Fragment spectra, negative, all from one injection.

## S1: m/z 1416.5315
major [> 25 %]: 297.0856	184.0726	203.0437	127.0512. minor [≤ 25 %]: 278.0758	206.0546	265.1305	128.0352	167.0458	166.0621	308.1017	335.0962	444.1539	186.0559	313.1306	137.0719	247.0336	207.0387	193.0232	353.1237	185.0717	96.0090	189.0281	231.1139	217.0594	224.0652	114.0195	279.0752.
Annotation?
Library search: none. No formula scored well. Fragments with one fitting formula: 137.0719 C7H9N2O-, 128.0352 C5H6NO3-, 127.0512 C5H7N2O2-, 114.0195 C4H4NO3-, 96.0090 C4H2NO2-. Collision energy 50.

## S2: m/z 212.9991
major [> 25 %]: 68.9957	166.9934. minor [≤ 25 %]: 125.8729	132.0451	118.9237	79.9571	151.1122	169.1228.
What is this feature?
The ion is C4H3F6O3-. A better scan would help confirm this. Collision energy 30.
Fragment ions: 68.9957: CF3-; 166.9934: C3HF6O- (loss of CH2O2)

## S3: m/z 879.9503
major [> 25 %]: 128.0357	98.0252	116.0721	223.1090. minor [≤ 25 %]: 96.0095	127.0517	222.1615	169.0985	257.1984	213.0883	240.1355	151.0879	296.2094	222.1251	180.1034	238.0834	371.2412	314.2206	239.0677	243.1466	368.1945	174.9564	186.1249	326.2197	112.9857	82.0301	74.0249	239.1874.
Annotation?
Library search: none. No formula scored well. Fragments with one fitting formula: 169.0985 C8H13N2O2-, 151.0879 C8H11N2O-, 128.0357 C5H6NO3-, 127.0517 C5H7N2O2-, 116.0721 C5H10NO2-, 98.0252 C4H4NO2-, 96.0095 C4H2NO2-, 82.0301 C4H4NO-, 74.0249 C2H4NO2-. Collision energy 50.

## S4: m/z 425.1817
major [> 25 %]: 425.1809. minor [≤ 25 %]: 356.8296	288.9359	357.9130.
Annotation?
Tentative composition C21H29O9-. A better scan would help confirm this. Collision energy 10.

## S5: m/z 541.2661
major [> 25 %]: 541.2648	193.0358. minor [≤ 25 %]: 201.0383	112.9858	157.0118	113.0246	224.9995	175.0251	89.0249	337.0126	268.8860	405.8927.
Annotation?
C27H41O11-; most likely C27H42O11 as [M-H]-. No structure assigned. Collision energy 20.
Fragment ions: 89.0249: C3H5O3-; 113.0246: C5H5O3-; 175.0251: C6H7O6-; 193.0358: C6H9O7-; 541.2648: precursor

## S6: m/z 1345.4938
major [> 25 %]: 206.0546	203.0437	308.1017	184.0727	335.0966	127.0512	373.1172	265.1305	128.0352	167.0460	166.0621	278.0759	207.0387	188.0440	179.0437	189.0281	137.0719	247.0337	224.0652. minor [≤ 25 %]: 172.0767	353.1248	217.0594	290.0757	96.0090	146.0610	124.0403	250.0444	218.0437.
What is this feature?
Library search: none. No formula scored well. Fragments with one fitting formula: 137.0719 C7H9N2O-, 128.0352 C5H6NO3-, 127.0512 C5H7N2O2-, 124.0403 C6H6NO2-, 96.0090 C4H2NO2-. Collision energy 50.

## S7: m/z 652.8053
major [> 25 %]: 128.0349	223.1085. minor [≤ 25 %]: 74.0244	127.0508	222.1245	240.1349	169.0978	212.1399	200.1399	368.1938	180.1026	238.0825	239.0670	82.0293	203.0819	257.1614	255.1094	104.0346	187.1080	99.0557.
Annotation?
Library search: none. No formula scored well. Fragments with one fitting formula: 169.0978 C8H13N2O2-, 128.0349 C5H6NO3-, 127.0508 C5H7N2O2-, 82.0293 C4H4NO-, 74.0244 C2H4NO2-. Collision energy 50.

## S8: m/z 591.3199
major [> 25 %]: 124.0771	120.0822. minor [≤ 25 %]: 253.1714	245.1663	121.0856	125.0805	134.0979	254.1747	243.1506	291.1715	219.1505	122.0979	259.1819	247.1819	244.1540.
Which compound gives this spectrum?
C33H43N4O6-; most likely C33H44N4O6 as [M-H]-. No structure assigned. Class: Tetrapyrroles and derivatives. A better scan would help confirm this. Collision energy 50.
Fragment ions: 120.0822: C8H10N-; 122.0979: C8H12N-; 124.0771: C7H10NO-; 134.0979: C9H12N-; 219.1505: C13H19N2O-; 243.1506: C15H19N2O-; 245.1663: C15H21N2O-; 247.1819: C15H23N2O-; 253.1714: C17H21N2-; 259.1819: C16H23N2O-; 291.1715: C16H23N2O3-
Candidates for C33H44N4O6 [M-H]-, with the chance of each: Urobilinogen, CCC1=C(C)C(Cc2[nH]c(Cc3[nH]c(CC4NC(=O)C(C)=C4CC)c(C)c3CCC(=O)O)c(CCC(=O)O)c2C)NC1=O, p=0.30; something else, p=0.70

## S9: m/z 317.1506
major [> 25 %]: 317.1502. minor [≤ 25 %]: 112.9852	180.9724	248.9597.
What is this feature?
Tentative composition C17H21N2O4-. A better scan would help confirm this. Collision energy 10.

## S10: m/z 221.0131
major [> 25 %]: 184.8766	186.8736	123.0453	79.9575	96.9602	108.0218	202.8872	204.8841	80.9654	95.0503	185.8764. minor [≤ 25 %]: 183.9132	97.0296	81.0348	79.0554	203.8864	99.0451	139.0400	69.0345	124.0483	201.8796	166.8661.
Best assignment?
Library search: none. No formula scored well. Fragments with one fitting formula: 139.0400 C7H7O3-, 123.0453 C7H7O2-, 99.0451 C5H7O2-, 97.0296 C5H5O2-, 95.0503 C6H7O-, 81.0348 C5H5O-, 79.0554 C6H7-, 69.0345 C4H5O-. Collision energy 50.

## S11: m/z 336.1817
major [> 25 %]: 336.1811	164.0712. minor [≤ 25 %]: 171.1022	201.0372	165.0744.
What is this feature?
Tentative composition C18H26NO5-. Collision energy 10.
Fragment ions: 164.0712: C9H10NO2-; 171.1022: C9H15O3-; 336.1811: precursor

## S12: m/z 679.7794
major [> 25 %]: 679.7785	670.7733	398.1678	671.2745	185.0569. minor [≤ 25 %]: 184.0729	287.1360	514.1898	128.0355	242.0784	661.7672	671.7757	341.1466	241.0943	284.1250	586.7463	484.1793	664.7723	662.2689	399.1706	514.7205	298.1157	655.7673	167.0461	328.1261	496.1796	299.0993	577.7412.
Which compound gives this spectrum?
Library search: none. No formula scored well. Precursor loses H2O to 661.7672. Fragments with one fitting formula: 128.0355 C5H6NO3-. Collision energy 25.

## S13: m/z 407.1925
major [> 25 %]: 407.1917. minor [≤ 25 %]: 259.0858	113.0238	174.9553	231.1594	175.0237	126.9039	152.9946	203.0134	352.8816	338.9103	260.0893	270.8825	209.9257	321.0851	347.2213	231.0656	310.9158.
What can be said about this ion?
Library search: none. No formula scored well. Precursor loses C6H8O6 to 231.1594. Fragments with one fitting formula: 113.0238 C5H5O3-. Collision energy 20.

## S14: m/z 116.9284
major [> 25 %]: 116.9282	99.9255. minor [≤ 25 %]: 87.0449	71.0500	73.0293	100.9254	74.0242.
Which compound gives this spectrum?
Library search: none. No formula scored well. Collision energy 25.

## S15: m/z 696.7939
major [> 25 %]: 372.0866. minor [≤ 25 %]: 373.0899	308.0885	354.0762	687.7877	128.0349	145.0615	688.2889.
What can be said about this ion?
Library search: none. No formula scored well. Fragments with one fitting formula: 145.0615 C5H9N2O3-, 128.0349 C5H6NO3-. Collision energy 25.

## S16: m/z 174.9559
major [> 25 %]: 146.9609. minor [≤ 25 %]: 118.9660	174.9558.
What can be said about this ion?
Probably not a sample metabolite as such: calcium adduct ion, CaC3H3O6-. Collision energy 20.

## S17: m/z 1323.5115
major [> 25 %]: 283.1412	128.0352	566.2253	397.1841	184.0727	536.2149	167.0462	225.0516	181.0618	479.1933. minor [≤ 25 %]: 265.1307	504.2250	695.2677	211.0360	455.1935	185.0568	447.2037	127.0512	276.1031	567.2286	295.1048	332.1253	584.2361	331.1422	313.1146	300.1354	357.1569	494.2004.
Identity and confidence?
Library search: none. No formula scored well. Fragments with one fitting formula: 128.0352 C5H6NO3-, 127.0512 C5H7N2O2-. Collision energy 30.

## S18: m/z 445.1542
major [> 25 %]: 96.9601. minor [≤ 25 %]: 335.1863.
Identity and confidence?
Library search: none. Formula candidates: C20H29O9S- (94% of fragment height). Top candidate: [M-H]- of C20H30O9S. If C20H29O9S-: fragment formulas: 335.1863 C19H27O5-, 96.9601 HO4S-. Collision energy 50.

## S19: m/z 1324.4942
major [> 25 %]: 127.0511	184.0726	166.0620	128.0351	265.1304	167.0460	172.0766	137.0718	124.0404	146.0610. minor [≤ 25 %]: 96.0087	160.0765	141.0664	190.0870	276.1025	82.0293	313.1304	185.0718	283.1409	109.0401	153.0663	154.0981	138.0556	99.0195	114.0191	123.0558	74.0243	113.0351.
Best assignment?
Tentative composition C61H82N9O18S3-. Collision energy 50.
Fragment ions: 74.0243: C2H4NO2-; 82.0293: C4H4NO-; 96.0087: C4H2NO2-; 99.0195: C3H3N2O2-; 109.0401: C5H5N2O-; 113.0351: C4H5N2O2-; 114.0191: C4H4NO3-; 123.0558: C6H7N2O-; 124.0404: C6H6NO2-; 127.0511: C5H7N2O2-; 128.0351: C5H6NO3-; 137.0718: C7H9N2O-; 138.0556: C7H8NO2-; 141.0664: C6H9N2O2-; 146.0610: C9H8NO-; 153.0663: C7H9N2O2-; 154.0981: C7H12N3O-; 160.0765: C10H10NO-; 166.0620: C7H8N3O2-; 167.0460: C7H7N2O3-; 172.0766: C11H10NO-; 184.0726: C7H10N3O3-
Candidates for C61H83N9O18S3 [M-H]-, with the chance of each: CCC(C)C1NC(=O)C2CC(O)CN2C(=O)C(CC(=O)O)CC(=O)C2CSc3[nH]c4ccc(CC(=O)CNC(=O)C(C)CC(=O)CCCCC(=O)CCNC(=O)C5SCSC5C(=O)O)cc4c3CC(CC1=O)C(=O)NCC(=O)NC(C(C)CC)C(=O)NCC(=O)N2, p=0.14; something else, p=0.86

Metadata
Species named by the depositors: Homo sapiens
Title: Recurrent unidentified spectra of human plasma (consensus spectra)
